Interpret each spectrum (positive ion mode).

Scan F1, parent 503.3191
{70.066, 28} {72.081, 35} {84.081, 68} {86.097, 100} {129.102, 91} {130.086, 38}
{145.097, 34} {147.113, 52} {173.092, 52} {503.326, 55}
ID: Fragments with one fitting formula: 173.092 C7H13N2O3+, 147.113 C6H15N2O2+, 145.097 C6H13N2O2+, 130.086 C6H12NO2+, 129.102 C6H13N2O+, 86.097 C5H12N+, 84.081 C5H10N+, 72.081 C4H10N+, 70.066 C4H8N+. Possible markers: 86.097 (leucine or isoleucine immonium), 84.081 (lysine or pipecolate immonium), 70.066 (proline immonium). Ranked ion formulas (unconfirmed): C22H43N6O7+ (100% of fragment height). RT 21 s.

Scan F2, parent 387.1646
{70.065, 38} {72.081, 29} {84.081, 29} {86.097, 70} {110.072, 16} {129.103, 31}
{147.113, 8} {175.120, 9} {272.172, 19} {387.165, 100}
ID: Best ion formula, uncertain: C17H24N4NaO5+. Another ion of the same compound would help confirm this. RT 119 s.
Peak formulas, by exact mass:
  m/z 70.065 C4H8N+
  m/z 72.081 C4H10N+
  m/z 84.081 C5H10N+
  m/z 86.097 C5H12N+
  m/z 110.072 C5H8N3+
  m/z 129.103 C6H13N2O+
  m/z 147.113 C6H15N2O2+
  m/z 175.120 C9H16N2Na+
  m/z 387.165 precursor

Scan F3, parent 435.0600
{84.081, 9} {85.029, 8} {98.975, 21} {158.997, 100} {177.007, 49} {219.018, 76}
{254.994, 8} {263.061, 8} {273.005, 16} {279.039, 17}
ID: Fragments with one fitting formula: 85.029 C4H5O2+, 84.081 C5H10N+. Ranked ion formulas (unconfirmed): C17H15N4O8S+ (93% of fragment height). RT 17 s.

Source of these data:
Sample origin: Mus musculus
Mass spectrometer: Q Exactive
Material: stomach
Method: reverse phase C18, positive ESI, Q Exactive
Extract: methanol-water (1:1)
Dataset: ABX 3D Mouse Plates 1-16
Keywords: 3DMouse
